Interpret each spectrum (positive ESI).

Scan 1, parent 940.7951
	940.796[370] C59H106NO7+ (precursor)
	906.755[333] C58H100NO6+ loss of CH6O
	905.759[1000] C59H101O6+ loss of H2O + NH3
	895.743[101]
	650.523[49]
	649.518[227]
	624.499[61] C40H66NO4+
	623.500[229] C41H67O4+
	615.496[88] C39H67O5+
	613.479[95] C39H65O5+
	603.537[774] C42H69NO+•
	601.515[117] C39H69O4+
	578.514[63] C36H68NO4+
	577.520[217]
	575.499[55]
	541.421[46]
	339.284[84]
	311.236[292] C22H31O+
	293.225[136] C22H29+
	285.218[119]
	283.235[48]
	277.215[71] C18H29O2+
	227.136[110]
	217.189[65]
	213.163[98] C16H21+
	211.147[47] C16H19+
	173.129[74]
	168.092[46]
	159.115[57]
	153.163[56] C11H21+
	125.096[53] C8H13O+
	123.116[80] C9H15+
	100.109[62]
	85.100[62] C6H13+
	74.096[61]
	46.065[655]
Best ion formula, uncertain: C59H106NO7+. Eluted at 3596 s.

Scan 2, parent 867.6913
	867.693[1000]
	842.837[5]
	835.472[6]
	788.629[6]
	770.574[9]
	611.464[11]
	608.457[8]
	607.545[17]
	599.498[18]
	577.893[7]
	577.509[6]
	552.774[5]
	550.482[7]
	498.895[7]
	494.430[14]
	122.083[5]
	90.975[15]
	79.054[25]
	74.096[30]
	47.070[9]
By mass alone: 79.054 C6H7+, 74.096 C4H12N+. Formula: undetermined. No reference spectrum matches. Eluted at 3608 s.

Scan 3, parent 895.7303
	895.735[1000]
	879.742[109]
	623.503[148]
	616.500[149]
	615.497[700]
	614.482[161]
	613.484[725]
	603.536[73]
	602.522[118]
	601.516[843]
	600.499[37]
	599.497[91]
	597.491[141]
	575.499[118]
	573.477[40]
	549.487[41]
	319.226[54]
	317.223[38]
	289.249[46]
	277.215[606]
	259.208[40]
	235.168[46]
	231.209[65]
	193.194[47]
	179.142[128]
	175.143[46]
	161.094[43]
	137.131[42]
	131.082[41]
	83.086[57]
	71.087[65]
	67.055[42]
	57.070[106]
By mass alone: 83.086 C6H11+, 57.070 C4H9+. Formula: undetermined. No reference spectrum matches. Eluted at 3610 s.

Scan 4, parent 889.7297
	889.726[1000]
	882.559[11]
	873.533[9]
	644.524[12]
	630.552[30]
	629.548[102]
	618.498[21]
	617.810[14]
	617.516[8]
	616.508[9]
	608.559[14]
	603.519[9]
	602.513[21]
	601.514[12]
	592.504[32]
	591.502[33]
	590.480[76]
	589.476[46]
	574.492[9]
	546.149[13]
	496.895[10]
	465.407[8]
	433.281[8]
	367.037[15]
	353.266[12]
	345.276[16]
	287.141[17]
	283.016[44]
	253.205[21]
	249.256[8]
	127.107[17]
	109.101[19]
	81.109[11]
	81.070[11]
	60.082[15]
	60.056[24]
By mass alone: 109.101 C8H13+, 81.070 C6H9+. Formula: undetermined. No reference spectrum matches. Eluted at 3612 s.

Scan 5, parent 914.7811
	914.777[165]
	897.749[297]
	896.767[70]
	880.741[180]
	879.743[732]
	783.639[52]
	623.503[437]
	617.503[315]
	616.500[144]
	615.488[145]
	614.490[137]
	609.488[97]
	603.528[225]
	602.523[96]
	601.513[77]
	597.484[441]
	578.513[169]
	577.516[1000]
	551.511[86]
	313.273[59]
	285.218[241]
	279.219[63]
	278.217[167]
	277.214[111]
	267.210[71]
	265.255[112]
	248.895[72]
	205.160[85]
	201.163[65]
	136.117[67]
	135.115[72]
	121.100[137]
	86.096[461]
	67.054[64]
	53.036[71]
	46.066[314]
Losses from the precursor: NH3 to 897.749, H2O + NH3 to 879.743. By mass alone: 86.096 C5H12N+, 67.054 C5H7+. Commonly read as 86.096 (leucine or isoleucine immonium), though other structures fit. Formula: undetermined. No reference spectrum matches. Eluted at 3614 s.

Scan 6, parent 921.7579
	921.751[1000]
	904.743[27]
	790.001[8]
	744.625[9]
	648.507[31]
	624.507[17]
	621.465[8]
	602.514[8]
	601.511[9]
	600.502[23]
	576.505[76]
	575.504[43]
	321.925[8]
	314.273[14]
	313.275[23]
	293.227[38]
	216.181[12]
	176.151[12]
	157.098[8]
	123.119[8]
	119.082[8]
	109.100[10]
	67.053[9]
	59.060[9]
By mass alone: 109.100 C8H13+, 59.060 C2H7N2+. Formula: undetermined. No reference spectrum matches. Eluted at 3620 s.

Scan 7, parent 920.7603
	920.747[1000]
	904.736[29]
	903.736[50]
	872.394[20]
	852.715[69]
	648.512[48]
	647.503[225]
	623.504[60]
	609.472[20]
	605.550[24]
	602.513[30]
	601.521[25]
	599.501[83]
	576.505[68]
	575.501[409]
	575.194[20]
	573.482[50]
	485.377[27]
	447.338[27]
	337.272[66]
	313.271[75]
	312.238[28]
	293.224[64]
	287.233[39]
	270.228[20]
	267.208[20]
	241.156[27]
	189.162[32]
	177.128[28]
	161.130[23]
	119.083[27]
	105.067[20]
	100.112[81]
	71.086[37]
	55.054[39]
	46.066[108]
By mass alone: 100.112 C6H14N+, 71.086 C5H11+, 55.054 C4H7+. Formula: undetermined. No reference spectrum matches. Eluted at 3625 s.

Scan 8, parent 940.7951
	940.796[645] C59H106NO7+ (precursor)
	906.755[78] C58H100NO6+ loss of CH6O
	905.758[439] C59H101O6+ loss of H2O + NH3
	896.736[53]
	895.735[155] C57H99O7+ loss of C2H7N
	631.493[42] C39H67O6+
	623.496[190]
	621.491[62]
	615.498[55] C39H67O5+
	614.481[49]
	613.482[110] C39H65O5+
	603.531[501] C39H71O4+
	602.513[41] C38H68NO4+
	601.521[129] C39H69O4+
	599.507[42]
	577.520[81]
	339.288[44] C21H39O3+
	337.273[45] C21H37O3+
	285.219[251]
	277.216[86] C18H29O2+
	201.161[64]
	74.097[125]
	46.065[1000]
Best ion formula, uncertain: C59H106NO7+. Eluted at 3631 s.

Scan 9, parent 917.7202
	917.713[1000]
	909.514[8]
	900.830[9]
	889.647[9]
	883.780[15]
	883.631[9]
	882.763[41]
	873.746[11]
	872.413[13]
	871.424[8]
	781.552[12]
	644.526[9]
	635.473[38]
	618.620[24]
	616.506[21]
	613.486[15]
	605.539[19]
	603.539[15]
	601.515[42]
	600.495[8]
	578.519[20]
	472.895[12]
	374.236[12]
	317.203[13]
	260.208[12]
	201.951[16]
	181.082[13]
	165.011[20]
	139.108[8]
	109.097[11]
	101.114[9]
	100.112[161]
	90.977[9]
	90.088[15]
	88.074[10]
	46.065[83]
By mass alone: 100.112 C6H14N+, 46.065 C2H8N+. Formula: undetermined. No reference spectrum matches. Eluted at 3663 s.

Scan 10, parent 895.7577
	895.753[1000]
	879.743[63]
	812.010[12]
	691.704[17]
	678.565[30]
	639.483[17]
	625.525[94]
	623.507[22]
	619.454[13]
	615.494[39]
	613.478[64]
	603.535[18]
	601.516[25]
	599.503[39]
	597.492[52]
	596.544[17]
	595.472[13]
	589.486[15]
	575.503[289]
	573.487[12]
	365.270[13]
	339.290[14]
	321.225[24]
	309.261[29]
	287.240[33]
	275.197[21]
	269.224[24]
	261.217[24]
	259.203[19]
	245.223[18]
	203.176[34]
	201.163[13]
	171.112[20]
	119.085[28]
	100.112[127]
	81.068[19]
By mass alone: 119.085 C9H11+, 100.112 C6H14N+. Formula: undetermined. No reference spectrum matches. Eluted at 3664 s.

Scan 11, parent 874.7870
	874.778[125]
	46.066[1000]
Best ion formula, uncertain: C55H104NO6+. Eluted at 3666 s.

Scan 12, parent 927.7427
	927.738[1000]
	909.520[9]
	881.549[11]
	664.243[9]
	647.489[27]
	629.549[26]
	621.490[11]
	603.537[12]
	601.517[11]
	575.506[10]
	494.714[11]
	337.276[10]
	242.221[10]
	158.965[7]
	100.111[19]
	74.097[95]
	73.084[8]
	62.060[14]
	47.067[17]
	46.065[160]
By mass alone: 74.097 C4H12N+, 62.060 C2H8NO+, 46.065 C2H8N+. Formula: undetermined. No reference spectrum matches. Eluted at 3705 s.

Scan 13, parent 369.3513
	369.350[887] C27H45+ (precursor)
	313.283[155]
	288.273[152]
	287.266[109]
	273.257[98] C20H33+ loss of C7H12
	259.243[177] C19H31+
	258.231[145]
	257.222[161]
	243.209[116]
	235.243[99]
	219.201[78]
	217.196[92] C16H25+
	215.179[175] C16H23+
	205.194[162]
	193.191[78]
	189.160[465]
	161.132[1000] C12H17+
	149.131[190]
	147.117[532] C11H15+
	137.131[142] C10H17+
	135.117[522] C10H15+
	133.101[365] C10H13+
	123.115[159]
	121.101[186] C9H13+
	111.117[216] C8H15+
	109.101[368] C8H13+
	107.084[276]
	97.102[201] C7H13+
	95.086[811]
	93.069[121] C7H9+
	83.084[141]
	81.069[202] C6H9+
	69.072[178]
	67.055[237] C5H7+
	57.069[289] C4H9+
	55.055[402]
[M+H-2H2O]+ of C27H48O2; a weak lead is 5-beta-cholestan-3-beta,6-beta-diol, CC(C)CCCC(C)C1CCC2C3CC(O)C4CC(O)CCC4(C)C3CCC12C or something close to it. Class: Steroids and steroid derivatives. Eluted at 3706 s.

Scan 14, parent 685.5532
	685.551[1000] C45H74NaO3+ (precursor)
	317.208[148] C18H30NaO3+
	46.066[21]
[M+Na]+ of C45H74O3; a weak lead is CCCc1oc(CCCCCCCCC(=O)OC2CCC3(C)C(=CCC4C3CCC3(C)C(C(C)CCCC(C)C)CCC43)C2)c(C)c1C or something close to it. Class: Steroids and steroid derivatives. Another ion of the same compound would help confirm this. Eluted at 3728 s.

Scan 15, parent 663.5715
	370.353[73]
	369.351[1000] C27H45+
	295.225[211] C18H31O3+
	277.214[286]
	163.147[41] C12H19+
	147.116[59] C11H15+
	135.115[62]
	95.086[48] C7H11+
	83.087[42]
Ion C45H75O3+, likely [M+H]+ of C45H74O3; structure open. Eluted at 3733 s.
Structure candidates for C45H74O3 [M+H]+, most likely first: 14% CCCCCc1oc(CCCCCCC(=O)OC2CCC3(C)C(=CCC4C3CCC3(C)C(C(C)CCCC(C)C)CCC43)C2)c(C)c1C | 86% something else

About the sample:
Organism: Homo sapiens
Instrument: 6545 Q-TOF LC/MS
Project: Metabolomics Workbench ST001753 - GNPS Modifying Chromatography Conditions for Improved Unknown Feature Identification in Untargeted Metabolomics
Keywords: GNPS
MassIVE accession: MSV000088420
